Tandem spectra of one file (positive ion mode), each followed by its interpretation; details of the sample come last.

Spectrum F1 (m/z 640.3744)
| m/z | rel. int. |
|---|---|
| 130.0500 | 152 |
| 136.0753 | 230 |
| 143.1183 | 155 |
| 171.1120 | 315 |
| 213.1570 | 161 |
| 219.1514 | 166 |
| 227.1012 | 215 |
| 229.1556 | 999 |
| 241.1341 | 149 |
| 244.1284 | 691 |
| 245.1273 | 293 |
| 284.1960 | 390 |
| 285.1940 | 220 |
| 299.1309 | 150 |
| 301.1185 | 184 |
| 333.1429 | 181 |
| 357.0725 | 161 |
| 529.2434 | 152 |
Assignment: By mass alone: 130.0500 C5H8NO3+. Observed at 262 s.

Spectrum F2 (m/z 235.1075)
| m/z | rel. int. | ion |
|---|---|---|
| 91.0526 | 107 |  |
| 116.0517 | 174 |  |
| 118.0659 | 218 | C8H8N+ (C4H7NO3 lost) |
| 120.0791 | 105 |  |
| 131.0772 | 93 |  |
| 145.0771 | 402 | C9H9N2+ (C3H6O3 lost) |
| 146.0845 | 188 | C9H10N2+• |
| 147.0919 | 999 | C9H11N2+ (C3H4O3 lost) |
| 161.1075 | 308 | C10H13N2+ (C2H2O3 lost) |
| 162.0800 | 130 | C9H10N2O+• |
| 173.0709 | 653 | C10H9N2O+ (C2H6O2 lost) |
| 174.0773 | 200 |  |
| 189.1037 | 246 | C11H13N2O+ (CH2O2 lost) |
| 191.0816 | 935 | C10H11N2O2+ (C2H4O lost) |
| 192.0849 | 158 |  |
| 217.0954 | 624 |  |
| 218.0946 | 94 |  |
| 235.1080 | 92 | C12H15N2O3+ (precursor) |
Assignment: [M+H]+ of C12H14N2O3; best candidate, uncertain: 4-(2-hydroxyethyl)-6,7-dimethyl-1H-quinoxaline-2,3-dione, Cc1cc2[nH]c(=O)c(=O)n(CCO)c2cc1C. Estimated probability 0.55. Observed at 227 s.
Candidates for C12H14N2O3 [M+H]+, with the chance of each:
  4-(2-hydroxyethyl)-6,7-dimethyl-1H-quinoxaline-2,3-dione, Cc1cc2[nH]c(=O)c(=O)n(CCO)c2cc1C: 55%
  none of these: 45%

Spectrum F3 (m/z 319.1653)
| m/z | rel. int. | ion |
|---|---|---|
| 136.0750 | 160 |  |
| 138.0929 | 165 | C8H12NO+ (C9H11NO3 lost) |
| 199.0870 | 125 | C12H11N2O+ (C5H12O3 lost) |
| 200.1137 | 126 |  |
| 213.1023 | 244 | C13H13N2O+ (C4H10O3 lost) |
| 227.1170 | 195 | C11H17NO4+• |
| 231.1129 | 166 | C13H15N2O2+ (C4H8O2 lost) |
| 241.1315 | 135 | C12H19NO4+• |
| 242.1377 | 117 |  |
| 245.1284 | 124 | C14H17N2O2+ (C3H6O2 lost) |
| 246.1368 | 999 | C14H18N2O2+• |
| 247.1425 | 343 |  |
| 255.1438 | 140 |  |
| 256.1325 | 150 |  |
| 257.1657 | 426 | C16H21N2O+ (CH2O3 lost) |
| 283.1435 | 165 |  |
| 301.1552 | 168 | C17H21N2O3+ (H2O lost) |
| 302.1533 | 121 |  |
Assignment: Ion formula probably C17H23N2O4+. Estimated probability 0.71. Observed at 249 s.

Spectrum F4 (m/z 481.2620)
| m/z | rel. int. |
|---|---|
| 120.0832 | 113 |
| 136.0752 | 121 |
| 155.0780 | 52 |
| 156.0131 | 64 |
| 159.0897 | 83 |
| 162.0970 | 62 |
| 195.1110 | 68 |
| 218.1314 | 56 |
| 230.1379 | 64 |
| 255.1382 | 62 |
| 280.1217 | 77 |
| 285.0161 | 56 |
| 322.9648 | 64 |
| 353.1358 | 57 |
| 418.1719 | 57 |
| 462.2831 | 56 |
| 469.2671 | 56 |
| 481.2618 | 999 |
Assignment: Ion formula probably C20H42NaO11+. This ion alone may not settle the call. Observed at 219 s.

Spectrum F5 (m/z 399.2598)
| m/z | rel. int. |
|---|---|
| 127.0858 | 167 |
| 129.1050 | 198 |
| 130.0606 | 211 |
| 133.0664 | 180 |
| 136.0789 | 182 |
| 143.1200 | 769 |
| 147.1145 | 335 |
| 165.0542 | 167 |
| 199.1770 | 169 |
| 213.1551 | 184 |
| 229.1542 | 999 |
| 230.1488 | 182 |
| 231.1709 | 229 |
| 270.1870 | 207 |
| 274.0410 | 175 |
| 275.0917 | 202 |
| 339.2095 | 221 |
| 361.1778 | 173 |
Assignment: Unknown. Observed at 234 s.

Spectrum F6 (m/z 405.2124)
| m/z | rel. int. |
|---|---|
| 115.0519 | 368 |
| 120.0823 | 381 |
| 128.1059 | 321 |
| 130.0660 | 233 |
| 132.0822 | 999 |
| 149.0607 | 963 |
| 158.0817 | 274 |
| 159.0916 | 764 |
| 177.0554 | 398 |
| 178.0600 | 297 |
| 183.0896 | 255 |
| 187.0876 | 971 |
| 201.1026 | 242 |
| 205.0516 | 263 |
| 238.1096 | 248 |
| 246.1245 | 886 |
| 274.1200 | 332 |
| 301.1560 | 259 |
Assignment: By mass alone: 132.0822 C9H10N+, 130.0660 C9H8N+, 120.0823 C8H10N+. Possible markers: 130.0660 (indole methylene), 120.0823 (phenylalanine immonium). Observed at 256 s.

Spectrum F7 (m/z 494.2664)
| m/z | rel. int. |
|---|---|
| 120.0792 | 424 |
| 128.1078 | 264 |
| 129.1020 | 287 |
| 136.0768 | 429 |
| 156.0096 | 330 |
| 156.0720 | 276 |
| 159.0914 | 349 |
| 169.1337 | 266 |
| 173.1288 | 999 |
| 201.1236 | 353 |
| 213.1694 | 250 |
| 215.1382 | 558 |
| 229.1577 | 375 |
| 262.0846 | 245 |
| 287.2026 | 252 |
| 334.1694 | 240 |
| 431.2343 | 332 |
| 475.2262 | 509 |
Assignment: By mass alone: 136.0768 C8H10NO+. Possible markers: 136.0768 (tyrosine immonium). Observed at 224 s.

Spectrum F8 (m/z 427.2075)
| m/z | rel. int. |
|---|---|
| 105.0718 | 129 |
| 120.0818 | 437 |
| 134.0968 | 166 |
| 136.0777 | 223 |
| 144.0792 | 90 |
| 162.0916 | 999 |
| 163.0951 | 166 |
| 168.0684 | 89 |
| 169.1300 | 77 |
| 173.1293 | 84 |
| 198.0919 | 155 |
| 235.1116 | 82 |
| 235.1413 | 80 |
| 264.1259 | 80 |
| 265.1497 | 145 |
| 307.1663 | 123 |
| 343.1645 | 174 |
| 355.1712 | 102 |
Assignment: By mass alone: 134.0968 C9H12N+, 120.0818 C8H10N+. Possible markers: 120.0818 (phenylalanine immonium). Observed at 240 s.

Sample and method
Organism: Homo sapiens
Mass spectrometer: maXis
Study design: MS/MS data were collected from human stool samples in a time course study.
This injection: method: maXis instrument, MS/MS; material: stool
Project: Human Stool Study from Human Stool
Accession: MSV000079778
